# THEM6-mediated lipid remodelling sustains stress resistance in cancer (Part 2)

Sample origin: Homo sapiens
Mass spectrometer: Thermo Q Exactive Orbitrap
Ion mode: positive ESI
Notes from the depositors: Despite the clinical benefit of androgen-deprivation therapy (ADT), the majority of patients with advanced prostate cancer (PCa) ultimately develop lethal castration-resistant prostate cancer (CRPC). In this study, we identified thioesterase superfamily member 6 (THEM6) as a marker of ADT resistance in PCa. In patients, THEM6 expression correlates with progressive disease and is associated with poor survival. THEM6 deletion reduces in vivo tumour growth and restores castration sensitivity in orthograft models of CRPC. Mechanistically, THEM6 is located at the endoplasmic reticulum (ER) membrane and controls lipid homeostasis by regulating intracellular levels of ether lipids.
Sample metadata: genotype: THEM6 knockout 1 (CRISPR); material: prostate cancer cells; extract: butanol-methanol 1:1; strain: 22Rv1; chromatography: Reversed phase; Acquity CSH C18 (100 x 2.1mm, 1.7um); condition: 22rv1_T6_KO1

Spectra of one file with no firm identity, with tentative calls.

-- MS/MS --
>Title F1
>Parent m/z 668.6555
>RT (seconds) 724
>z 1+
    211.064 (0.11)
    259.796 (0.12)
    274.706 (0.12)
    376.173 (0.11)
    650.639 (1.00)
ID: Best ion formula, uncertain: C42H86NO4+.

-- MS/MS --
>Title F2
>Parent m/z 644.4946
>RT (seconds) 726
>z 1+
    75.013 (0.09)
    89.060 (0.86) (C4H9O2+)
    94.032 (0.10)
    133.086 (1.00) (C6H13O3+)
    177.112 (0.24) (C8H17O4+)
    180.834 (0.12)
    267.990 (0.11)
    459.279 (0.17) (C20H43O11+)
ID: Likely formula C32H66O11 ([M+NH4]+, ion C32H70NO11+). Class: Organooxygen compounds. Estimated probability 0.87.
Chance of each structure for C32H66O11 [M+NH4]+: CCCCCCCCCCCCOCCOCCOCCOCCOCCOCCOCCOCCOCCOCCO, p=37% | CC(C)CC(C)CC(CC(C)C)OCCOCCOCCOCCOCCOCCOCCOCCOCCOCCO, p=6% | CCCCCCCCCCC(C)OCCOCCOCCOCCOCCOCCOCCOCCOCCOCCO (in silico), p=4% | none of these, p=53%

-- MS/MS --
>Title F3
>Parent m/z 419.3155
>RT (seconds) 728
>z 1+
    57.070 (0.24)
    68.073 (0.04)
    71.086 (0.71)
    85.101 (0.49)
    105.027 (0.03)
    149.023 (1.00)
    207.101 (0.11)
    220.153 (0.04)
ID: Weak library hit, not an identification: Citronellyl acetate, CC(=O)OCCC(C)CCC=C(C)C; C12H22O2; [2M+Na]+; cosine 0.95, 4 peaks. Ranked ion formulas (unconfirmed): C26H43O4+ 0.88. If right, neutral C26H42O4, [M+H]+. Assuming C26H43O4+: fragment formulas: 149.023 C8H5O3+, 85.101 C6H13+, 71.086 C5H11+, 57.070 C4H9+.

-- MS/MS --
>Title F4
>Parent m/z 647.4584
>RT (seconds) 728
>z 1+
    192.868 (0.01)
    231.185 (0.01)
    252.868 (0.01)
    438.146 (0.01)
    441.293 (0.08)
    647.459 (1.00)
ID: Tentatively Irgafos 168, CC(C)(C)c1ccc(OP(Oc2ccc(C(C)(C)C)cc2C(C)(C)C)Oc2ccc(C(C)(C)C)cc2C(C)(C)C)c(C(C)(C)C)c1 (C42H63O3P, [M+H]+). Class: Benzene and substituted derivatives. Estimated probability 0.67.
Chance of each structure for C42H63O3P [M+H]+: Irgafos 168, CC(C)(C)c1ccc(OP(Oc2ccc(C(C)(C)C)cc2C(C)(C)C)Oc2ccc(C(C)(C)C)cc2C(C)(C)C)c(C(C)(C)C)c1, p=67% | tris(2,5-dibutylphenyl) phosphite, CCCCc1ccc(CCCC)c(OP(Oc2cc(CCCC)ccc2CCCC)Oc2cc(CCCC)ccc2CCCC)c1, p=5% | tris(2,4-dibutylphenyl) phosphite, CCCCc1ccc(OP(Oc2ccc(CCCC)cc2CCCC)Oc2ccc(CCCC)cc2CCCC)c(CCCC)c1, p=3% | none of these, p=25%

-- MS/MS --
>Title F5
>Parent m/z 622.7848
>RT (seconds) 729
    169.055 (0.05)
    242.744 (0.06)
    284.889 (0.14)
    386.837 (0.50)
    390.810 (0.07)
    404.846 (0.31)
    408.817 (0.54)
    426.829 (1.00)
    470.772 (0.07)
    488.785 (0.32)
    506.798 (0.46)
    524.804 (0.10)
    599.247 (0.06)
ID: Likely inorganic or metal-containing ion. Estimated probability 0.80.

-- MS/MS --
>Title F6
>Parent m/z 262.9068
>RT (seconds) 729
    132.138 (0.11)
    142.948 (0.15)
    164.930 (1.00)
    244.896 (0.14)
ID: Likely inorganic or metal-containing ion. Estimated probability 0.80.

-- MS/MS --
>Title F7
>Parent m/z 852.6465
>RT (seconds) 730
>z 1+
    77.025 (0.19)
    77.905 (0.19)
    114.874 (0.20)
    120.967 (0.26)
    140.814 (0.19)
    164.009 (1.00) (C2H8NNaO4P+)
    484.177 (0.23)
    711.632 (0.74)
    852.644 (0.37) (C47H92NNaO8P+ precursor)
ID: Best ion formula, uncertain: C47H92NNaO8P+. Estimated probability 0.59.

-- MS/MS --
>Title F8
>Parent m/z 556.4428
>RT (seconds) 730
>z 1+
    89.060 (0.75) (C4H9O2+)
    92.093 (0.07)
    133.086 (1.00) (C6H13O3+)
    147.156 (0.06)
    177.112 (0.33) (C8H17O4+)
    191.944 (0.07)
    221.140 (0.07)
    327.203 (0.07) (C14H31O8+)
    371.226 (0.52)
    483.725 (0.08)
ID: [M+NH4]+ of C28H58O9; probably Octaethylene glycol monododecyl ether, CCCCCCCCCCCCOCCOCCOCCOCCOCCOCCOCCOCCO or a near isomer. Class: Organooxygen compounds. Estimated probability 0.74.
Chance of each structure for C28H58O9 [M+NH4]+: Octaethylene glycol monododecyl ether, CCCCCCCCCCCCOCCOCCOCCOCCOCCOCCOCCOCCO, p=74% | none of these, p=26%

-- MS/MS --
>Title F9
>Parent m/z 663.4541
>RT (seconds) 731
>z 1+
    64.043 (0.03)
    314.846 (0.04)
    333.842 (0.04)
    385.710 (0.04)
    433.315 (0.04)
    439.201 (0.07)
    483.415 (0.04)
    495.266 (0.96) (C30H40O4P+)
    551.329 (1.00) (C34H48O4P+)
    607.392 (0.40) (C38H56O4P+)
    663.451 (0.14) (C42H64O4P+ precursor)
ID: Likely Tris(2,4-di-tert-butylphenyl)phosphate, CC(C)(C)c1ccc(OP(=O)(Oc2ccc(C(C)(C)C)cc2C(C)(C)C)Oc2ccc(C(C)(C)C)cc2C(C)(C)C)c(C(C)(C)C)c1 (C42H63O4P, [M+H]+). Class: Organic phosphoric acids and derivatives. Estimated probability 0.80.
Chance of each structure for C42H63O4P [M+H]+: Tris(2,4-di-tert-butylphenyl)phosphate, CC(C)(C)c1ccc(OP(=O)(Oc2ccc(C(C)(C)C)cc2C(C)(C)C)Oc2ccc(C(C)(C)C)cc2C(C)(C)C)c(C(C)(C)C)c1, p=80% | tris(3,5-ditert-butylphenyl) phosphate, CC(C)(C)c1cc(OP(=O)(Oc2cc(C(C)(C)C)cc(C(C)(C)C)c2)Oc2cc(C(C)(C)C)cc(C(C)(C)C)c2)cc(C(C)(C)C)c1, p=4% | none of these, p=16%

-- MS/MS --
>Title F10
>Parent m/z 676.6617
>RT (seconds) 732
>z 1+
    179.855 (0.03)
    250.253 (0.06) (C17H32N+)
    262.253 (1.00) (C18H32N+)
    264.268 (0.14) (C18H34N+)
    280.263 (0.13) (C18H34NO+)
    387.020 (0.03)
    640.643 (0.05)
    658.649 (0.05) (C44H84NO2+)
ID: A weak lead: Cer 44:2;O2, C44H85NO3, [M+H]+. Estimated probability 0.59.

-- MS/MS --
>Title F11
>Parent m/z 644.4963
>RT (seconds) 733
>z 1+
    89.060 (0.84) (C4H9O2+)
    133.085 (1.00) (C6H13O3+)
    177.113 (0.19) (C8H17O4+)
    195.780 (0.10)
    214.916 (0.09)
    448.796 (0.12)
    459.280 (0.20) (C20H43O11+)
ID: Likely formula C32H66O11 ([M+NH4]+, ion C32H70NO11+). Class: Organooxygen compounds. Estimated probability 0.88.
Chance of each structure for C32H66O11 [M+NH4]+: CCCCCCCCCCCCOCCOCCOCCOCCOCCOCCOCCOCCOCCOCCO, p=37% | CC(C)CC(C)CC(CC(C)C)OCCOCCOCCOCCOCCOCCOCCOCCOCCOCCO, p=6% | CCCCCCCCCCC(C)OCCOCCOCCOCCOCCOCCOCCOCCOCCOCCO (in silico), p=4% | none of these, p=53%

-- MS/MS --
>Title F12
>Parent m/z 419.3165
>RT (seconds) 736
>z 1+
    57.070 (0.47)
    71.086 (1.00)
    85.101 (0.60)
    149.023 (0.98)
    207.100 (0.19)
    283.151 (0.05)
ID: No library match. Ranked ion formulas (unconfirmed): C26H43O4+ 0.83. If right, neutral C26H42O4, [M+H]+. Assuming C26H43O4+: assigned ions: 149.023 C8H5O3+, 85.101 C6H13+, 71.086 C5H11+, 57.070 C4H9+.

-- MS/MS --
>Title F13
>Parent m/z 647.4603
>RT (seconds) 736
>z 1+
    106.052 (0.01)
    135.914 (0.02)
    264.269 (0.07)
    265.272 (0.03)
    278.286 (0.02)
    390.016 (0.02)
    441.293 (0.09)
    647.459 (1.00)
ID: Best ion formula, uncertain: C42H64O3P+. A better scan would help confirm this.

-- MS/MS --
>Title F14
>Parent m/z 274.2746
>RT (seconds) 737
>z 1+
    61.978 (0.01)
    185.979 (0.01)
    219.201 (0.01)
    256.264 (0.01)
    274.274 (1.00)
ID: Composition C16H36NO2+; not identified further.

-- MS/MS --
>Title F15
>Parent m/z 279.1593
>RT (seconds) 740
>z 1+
    57.070 (0.04) (C4H9+)
    149.023 (1.00) (C8H5O3+)
    180.904 (0.03)
ID: [M+H]+ of C16H22O4; a weak lead is Dibutyl phthalate, CCCCOC(=O)c1ccccc1C(=O)OCCCC or something close to it. Class: Benzene and substituted derivatives. Estimated probability 0.52.
Chance of each structure for C16H22O4 [M+H]+: Dibutyl phthalate, CCCCOC(=O)c1ccccc1C(=O)OCCCC, p=34% | Octyl hydrogen phthalate, CCCCCCCCOC(=O)c1ccccc1C(=O)O, p=12% | Butyl isobutyl phthalate, CCCCOC(=O)c1ccccc1C(=O)OCC(C)C, p=5% | Diisobutyl phthalate, CC(C)COC(=O)c1ccccc1C(=O)OCC(C)C, p=4% | none of these, p=45%
